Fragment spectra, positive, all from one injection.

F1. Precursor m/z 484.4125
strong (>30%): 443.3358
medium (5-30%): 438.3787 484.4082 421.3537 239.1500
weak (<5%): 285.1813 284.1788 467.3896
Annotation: Tentative composition C25H56NO7+. The selected precursor is its M+2 isotope peak. Retention time: 126 s.

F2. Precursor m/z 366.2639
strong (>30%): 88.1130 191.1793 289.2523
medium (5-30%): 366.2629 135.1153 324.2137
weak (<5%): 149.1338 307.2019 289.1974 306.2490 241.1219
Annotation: Formula candidates: C21H36NO4+ 0.88. Under C21H36NO4+: main product ions: 289.2523 C20H33O+, 191.1793 C14H23+, 88.1130 C5H14N+. Retention time: 127 s.

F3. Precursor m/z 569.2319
strong (>30%): 569.2314 [C33H38KO6+ precursor] 531.2766 119.0861 [C9H11+]
medium (5-30%): 263.1285 [C15H19O4+] 133.0650 [C9H9O+] 397.2009 411.1813 [C24H27O6+ (C9H11K lost)]
weak (<5%): 135.0807 [C9H11O+] 235.1470 307.1169 548.3024 243.1020 117.0711 157.1022 199.1114
Annotation: Tentative composition C33H38KO6+. Another ion of the same compound would help confirm this. Retention time: 131 s.

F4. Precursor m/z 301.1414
strong (>30%): 301.1421 [C16H22NaO4+ precursor]
medium (5-30%): 149.0240 [C8H5O3+ (C8H17NaO lost)] 274.2756
weak (<5%): 274.2247
Annotation: Likely formula C16H22O4 ([M+Na]+, ion C16H22NaO4+). Retention time: 135 s.
Candidates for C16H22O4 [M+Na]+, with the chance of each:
- Dibutyl phthalate, CCCCOC(=O)c1ccccc1C(=O)OCCCC 0.41
- none of these 0.59

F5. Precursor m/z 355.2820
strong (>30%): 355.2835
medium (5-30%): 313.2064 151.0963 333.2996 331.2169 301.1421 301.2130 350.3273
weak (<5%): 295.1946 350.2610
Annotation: Tentative composition C19H40NaO4+. Retention time: 135 s.

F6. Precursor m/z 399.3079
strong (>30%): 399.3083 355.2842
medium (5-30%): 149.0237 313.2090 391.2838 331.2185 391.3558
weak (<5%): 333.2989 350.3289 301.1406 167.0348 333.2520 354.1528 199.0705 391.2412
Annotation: Tentative composition C21H44NaO5+. Retention time: 136 s.

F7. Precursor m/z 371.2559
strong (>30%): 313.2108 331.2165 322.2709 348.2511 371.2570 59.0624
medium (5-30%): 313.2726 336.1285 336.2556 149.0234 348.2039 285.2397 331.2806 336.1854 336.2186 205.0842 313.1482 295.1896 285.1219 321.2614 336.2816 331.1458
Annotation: Tentative composition C19H40KO4+. Another ion of the same compound would help confirm this. Much of the strong signal is not assigned to this ion. Retention time: 138 s.

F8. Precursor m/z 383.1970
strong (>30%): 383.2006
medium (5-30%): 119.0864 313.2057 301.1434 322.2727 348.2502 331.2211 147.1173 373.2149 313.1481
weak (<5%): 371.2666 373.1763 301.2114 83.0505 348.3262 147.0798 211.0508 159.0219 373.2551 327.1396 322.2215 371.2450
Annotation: By mass alone: 147.1173 C11H15+, 119.0864 C9H11+. Retention time: 138 s.

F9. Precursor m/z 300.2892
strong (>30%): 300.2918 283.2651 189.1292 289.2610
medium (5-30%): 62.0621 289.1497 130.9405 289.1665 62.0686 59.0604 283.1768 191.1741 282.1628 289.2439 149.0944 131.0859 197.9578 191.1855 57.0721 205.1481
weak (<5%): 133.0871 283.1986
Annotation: Tentative composition C18H38NO2+. Much of the strong signal is not assigned to this ion. Retention time: 140 s.

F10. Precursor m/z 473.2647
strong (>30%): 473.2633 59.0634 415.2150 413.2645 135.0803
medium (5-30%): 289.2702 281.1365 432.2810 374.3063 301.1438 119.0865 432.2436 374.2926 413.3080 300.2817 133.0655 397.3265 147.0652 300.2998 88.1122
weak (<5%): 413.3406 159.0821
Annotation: By mass alone: 119.0865 C9H11+, 88.1122 C5H14N+. Retention time: 141 s.

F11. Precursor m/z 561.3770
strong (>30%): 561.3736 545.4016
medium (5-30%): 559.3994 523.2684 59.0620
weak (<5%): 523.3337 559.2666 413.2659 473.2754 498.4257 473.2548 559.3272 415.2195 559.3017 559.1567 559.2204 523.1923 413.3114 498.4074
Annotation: Tentative composition C28H58KO8+. Another ion of the same compound would help confirm this. Retention time: 142 s.

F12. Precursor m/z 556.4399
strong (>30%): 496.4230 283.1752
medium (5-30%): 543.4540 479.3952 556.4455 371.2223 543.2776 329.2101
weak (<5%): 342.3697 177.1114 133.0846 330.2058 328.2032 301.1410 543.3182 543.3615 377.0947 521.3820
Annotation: Tentative composition C28H62NO9+. Retention time: 144 s.

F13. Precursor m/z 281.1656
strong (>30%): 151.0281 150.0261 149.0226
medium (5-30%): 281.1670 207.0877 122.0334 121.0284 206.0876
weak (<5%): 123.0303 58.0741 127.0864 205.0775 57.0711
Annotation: Tentative composition C16H23O4+. The selected precursor is its M+2 isotope peak. Retention time: 145 s.

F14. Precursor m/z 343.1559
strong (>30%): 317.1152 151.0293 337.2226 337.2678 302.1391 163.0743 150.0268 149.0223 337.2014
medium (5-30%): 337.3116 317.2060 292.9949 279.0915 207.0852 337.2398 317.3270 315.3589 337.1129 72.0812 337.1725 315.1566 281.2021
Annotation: By mass alone: 72.0812 C4H10N+. Retention time: 146 s.

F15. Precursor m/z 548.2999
strong (>30%): 531.2761 [C33H39O6+ (NH3 lost)] 492.3456 119.0859 [C9H11+]
medium (5-30%): 133.0647 [C9H9O+] 397.2037 [C27H27NO2+•] 504.3045 548.3001 [C33H42NO6+ precursor] 263.1282 [C15H19O4+] 461.2639 411.1829 307.1180 [C16H19O6+]
weak (<5%): 343.3763 512.4216 512.3746 433.2734 235.1486 327.2010 443.2446 504.3792 279.1233
Annotation: Likely formula C33H38O6 ([M+NH4]+, ion C33H42NO6+). Retention time: 146 s.

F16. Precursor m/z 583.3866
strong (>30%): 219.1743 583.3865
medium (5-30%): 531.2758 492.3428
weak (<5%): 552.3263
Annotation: Formula candidates: C32H55O9+ 0.20; C33H51N4O5+ 0.17. Retention time: 147 s.

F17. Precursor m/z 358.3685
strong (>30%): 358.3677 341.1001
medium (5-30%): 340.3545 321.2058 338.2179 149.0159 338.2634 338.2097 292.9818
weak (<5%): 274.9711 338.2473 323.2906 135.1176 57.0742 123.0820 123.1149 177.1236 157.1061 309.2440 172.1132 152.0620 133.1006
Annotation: Tentative composition C22H48NO2+. Retention time: 148 s.

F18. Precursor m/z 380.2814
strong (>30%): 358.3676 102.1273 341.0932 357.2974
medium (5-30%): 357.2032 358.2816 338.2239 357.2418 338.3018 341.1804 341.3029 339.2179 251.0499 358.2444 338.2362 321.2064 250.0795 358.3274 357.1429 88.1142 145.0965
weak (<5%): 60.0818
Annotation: By mass alone: 145.0965 C6H13N2O2+, 102.1273 C6H16N+. Retention time: 148 s.

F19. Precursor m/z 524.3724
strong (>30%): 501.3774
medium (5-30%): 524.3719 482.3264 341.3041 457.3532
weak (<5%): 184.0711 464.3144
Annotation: Composition C26H55NO7P+; not identified further. Much of the strong signal is not assigned to this ion. Retention time: 149 s.

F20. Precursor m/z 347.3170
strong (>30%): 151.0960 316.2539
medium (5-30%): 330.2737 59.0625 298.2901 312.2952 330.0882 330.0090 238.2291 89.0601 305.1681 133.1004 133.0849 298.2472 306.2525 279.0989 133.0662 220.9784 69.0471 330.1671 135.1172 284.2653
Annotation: Tentative composition C20H43O4+. A better scan would help confirm this. Retention time: 164 s.

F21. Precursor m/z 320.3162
strong (>30%): 303.2904 [C18H39O3+ (NH3 lost)] 107.0711 [C4H11O3+] 320.3160 [C18H42NO3+ precursor]
medium (5-30%): 89.0612
weak (<5%): 57.0730 71.0879
Annotation: Tentatively 2-(2-tetradecoxyethoxy)ethanol, CCCCCCCCCCCCCCOCCOCCO or a related isomer (C18H38O3, [M+NH4]+). Retention time: 167 s.
Candidates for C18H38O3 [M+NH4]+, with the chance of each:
- 2-(2-tetradecoxyethoxy)ethanol, CCCCCCCCCCCCCCOCCOCCO 0.62
- none of these 0.38

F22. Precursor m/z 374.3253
strong (>30%): 325.2734 [C20H37O3+ (CH7NO lost)] 339.2904 [C21H39O3+ (H2O + NH3 lost)] 357.3012 [C21H41O4+ (NH3 lost)] 265.2536 [C18H33O+ (C3H11NO3 lost)]
medium (5-30%): 374.3233 [C21H44NO4+ precursor] 247.2431 [C18H31+ (C3H13NO4 lost)] 135.1172 [C10H15+] 283.2653 303.1470 121.1020 [C9H13+] 149.1330 [C11H17+]
weak (<5%): 325.1714 325.2122 307.2641 165.1664 151.1496 343.2833 177.1649 163.1451 357.1306
Annotation: Likely the lipid MG 18:1 (C21H40O4, [M+NH4]+). Retention time: 170 s.

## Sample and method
Species: Mus musculus
Sample: time: 1 year old; material: retinal tissue; genotype: Abca1/Abcg1 double knockout, cone specific
Data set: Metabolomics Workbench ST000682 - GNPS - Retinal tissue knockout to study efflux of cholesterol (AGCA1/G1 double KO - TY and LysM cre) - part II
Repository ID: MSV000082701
